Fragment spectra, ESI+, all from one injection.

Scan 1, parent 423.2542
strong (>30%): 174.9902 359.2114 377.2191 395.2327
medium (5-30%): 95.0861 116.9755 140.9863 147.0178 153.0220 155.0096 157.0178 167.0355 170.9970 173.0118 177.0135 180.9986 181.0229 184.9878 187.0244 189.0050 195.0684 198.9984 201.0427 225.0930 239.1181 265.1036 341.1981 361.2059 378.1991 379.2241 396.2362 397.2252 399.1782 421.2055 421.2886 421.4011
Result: Fragments with one fitting formula: 95.0861 C7H11+. No confident formula. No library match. RT = 7.9 min

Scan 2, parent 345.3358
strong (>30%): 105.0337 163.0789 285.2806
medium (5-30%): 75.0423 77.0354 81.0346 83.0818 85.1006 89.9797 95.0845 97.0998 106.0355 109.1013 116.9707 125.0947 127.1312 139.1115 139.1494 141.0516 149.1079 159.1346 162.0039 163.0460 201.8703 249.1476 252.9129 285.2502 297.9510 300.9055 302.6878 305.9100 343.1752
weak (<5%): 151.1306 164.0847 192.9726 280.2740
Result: Ion formula probably C21H45O3+. A better scan would help confirm this. RT = 7.9 min

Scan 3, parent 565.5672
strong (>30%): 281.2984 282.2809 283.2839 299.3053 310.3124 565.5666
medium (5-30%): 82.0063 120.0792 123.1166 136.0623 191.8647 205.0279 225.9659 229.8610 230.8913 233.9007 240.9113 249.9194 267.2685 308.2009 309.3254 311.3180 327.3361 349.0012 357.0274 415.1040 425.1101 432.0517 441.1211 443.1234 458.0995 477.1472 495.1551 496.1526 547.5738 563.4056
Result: Ion formula probably C36H73N2O2+. RT = 7.9 min

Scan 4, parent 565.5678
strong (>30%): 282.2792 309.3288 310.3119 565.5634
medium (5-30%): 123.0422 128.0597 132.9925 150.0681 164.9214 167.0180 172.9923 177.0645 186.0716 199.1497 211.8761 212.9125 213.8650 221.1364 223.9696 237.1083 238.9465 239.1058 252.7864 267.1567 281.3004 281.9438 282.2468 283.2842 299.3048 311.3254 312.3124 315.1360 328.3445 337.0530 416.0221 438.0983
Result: Ion formula probably C36H73N2O2+. RT = 7.9 min

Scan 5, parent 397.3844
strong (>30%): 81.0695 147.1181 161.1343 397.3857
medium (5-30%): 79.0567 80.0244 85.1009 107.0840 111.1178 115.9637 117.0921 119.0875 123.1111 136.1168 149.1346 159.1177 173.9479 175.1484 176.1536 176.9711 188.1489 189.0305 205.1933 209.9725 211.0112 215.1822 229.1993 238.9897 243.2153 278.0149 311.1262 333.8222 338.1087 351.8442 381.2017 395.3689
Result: Fragments with one fitting formula: 85.1009 C6H13+, 81.0695 C6H9+, 80.0244 C3H2N3+. No confident formula. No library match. RT = 8.0 min

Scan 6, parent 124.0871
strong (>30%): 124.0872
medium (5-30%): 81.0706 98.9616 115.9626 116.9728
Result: Ion formula probably C6H10N3+. A better scan would help confirm this. RT = 8.0 min

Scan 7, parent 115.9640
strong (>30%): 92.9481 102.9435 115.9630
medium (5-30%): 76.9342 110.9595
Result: Reads as inorganic or metal-containing ion. (p = 0.80). RT = 8.0 min

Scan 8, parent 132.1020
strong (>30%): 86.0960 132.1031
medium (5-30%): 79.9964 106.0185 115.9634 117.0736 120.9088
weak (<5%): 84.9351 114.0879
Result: [M+H]+ of C6H13NO2; a weak lead is Leucine, CC(C)CC(N)C(=O)O or something close to it. Likely class: Carboxylic acids and derivatives. (p = 0.52). RT = 8.0 min.
Possible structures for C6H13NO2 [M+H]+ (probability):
- Leucine, CC(C)CC(N)C(=O)O 52%
- Isoleucine, CCC(C)C(N)C(=O)O 6%
- something else 42%
Peak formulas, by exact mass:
- 132.1031: precursor
- 86.0960: C5H12N+ loss of CH2O2

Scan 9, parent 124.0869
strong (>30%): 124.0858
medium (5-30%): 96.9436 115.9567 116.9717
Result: Ion formula probably C6H10N3+. A better scan would help confirm this. RT = 8.0 min

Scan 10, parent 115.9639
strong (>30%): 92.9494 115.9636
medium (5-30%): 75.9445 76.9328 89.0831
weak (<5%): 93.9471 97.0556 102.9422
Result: Reads as inorganic or metal-containing ion. (p = 0.80). RT = 8.1 min

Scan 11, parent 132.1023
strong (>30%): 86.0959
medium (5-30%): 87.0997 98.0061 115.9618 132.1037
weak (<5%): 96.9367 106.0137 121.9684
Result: [M+H]+ of C6H13NO2; a weak lead is Leucine, CC(C)CC(N)C(=O)O or something close to it. Likely class: Carboxylic acids and derivatives. (p = 0.52). RT = 8.1 min.
Possible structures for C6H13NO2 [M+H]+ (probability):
- Leucine, CC(C)CC(N)C(=O)O 52%
- Isoleucine, CCC(C)C(N)C(=O)O 7%
- something else 41%
Peak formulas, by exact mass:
- 86.0959: C5H12N+ loss of CH2O2

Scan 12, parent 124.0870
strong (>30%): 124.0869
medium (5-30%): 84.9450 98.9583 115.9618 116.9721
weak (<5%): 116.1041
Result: Ion formula probably C6H10N3+. RT = 8.1 min

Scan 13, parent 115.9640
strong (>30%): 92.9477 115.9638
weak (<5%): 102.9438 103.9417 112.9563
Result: Reads as inorganic or metal-containing ion. (p = 0.65). RT = 8.1 min

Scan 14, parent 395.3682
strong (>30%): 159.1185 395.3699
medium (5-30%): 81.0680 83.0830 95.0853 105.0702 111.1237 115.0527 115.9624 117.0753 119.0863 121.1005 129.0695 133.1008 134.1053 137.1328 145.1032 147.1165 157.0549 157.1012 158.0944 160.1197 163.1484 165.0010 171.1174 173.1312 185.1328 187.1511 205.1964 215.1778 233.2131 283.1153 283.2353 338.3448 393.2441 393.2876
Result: Fragments with one fitting formula: 171.1174 C13H15+, 163.1484 C12H19+, 157.1012 C12H13+, 147.1165 C11H15+, 137.1328 C10H17+, 133.1008 C10H13+, 129.0695 C10H9+, 105.0702 C8H9+, 95.0853 C7H11+. No confident formula. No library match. RT = 8.1 min

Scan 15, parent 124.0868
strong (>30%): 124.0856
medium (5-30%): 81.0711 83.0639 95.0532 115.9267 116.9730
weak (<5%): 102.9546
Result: Ion formula probably C6H10N3+. A better scan would help confirm this. RT = 8.1 min

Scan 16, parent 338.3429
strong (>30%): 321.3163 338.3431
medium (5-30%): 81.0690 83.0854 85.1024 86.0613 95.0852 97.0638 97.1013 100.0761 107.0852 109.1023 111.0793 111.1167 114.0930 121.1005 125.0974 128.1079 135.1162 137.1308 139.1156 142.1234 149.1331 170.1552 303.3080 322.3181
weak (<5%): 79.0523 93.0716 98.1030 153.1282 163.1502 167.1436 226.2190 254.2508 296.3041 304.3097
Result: Ion C22H44NO+, likely [M+H]+ of C22H43NO; structure open. (p = 0.94). RT = 8.1 min.
Peak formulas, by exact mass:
- 338.3431: precursor
- 321.3163: C22H41O+ loss of NH3
- 167.1436: C11H19O+
- 153.1282: C10H17O+
- 149.1331: C11H17+
- 142.1234: C8H16NO+
- 135.1162: C10H15+
- 128.1079: C7H14NO+
- 121.1005: C9H13+
- 111.1167: C8H15+
- 107.0852: C8H11+
- 100.0761: C5H10NO+
- 97.1013: C7H13+
- 95.0852: C7H11+
- 83.0854: C6H11+
- 81.0690: C6H9+

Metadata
Organism or sample type: Homo sapiens
Instrument: maXis
Study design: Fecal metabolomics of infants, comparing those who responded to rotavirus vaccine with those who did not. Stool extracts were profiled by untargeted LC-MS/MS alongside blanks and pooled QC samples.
Material: stool
Treatment: antibiotic use: <1 month
Extract: 90% ethanol
Clinical group: rotavirus vaccine responder
Cesarean delivery: No
Project: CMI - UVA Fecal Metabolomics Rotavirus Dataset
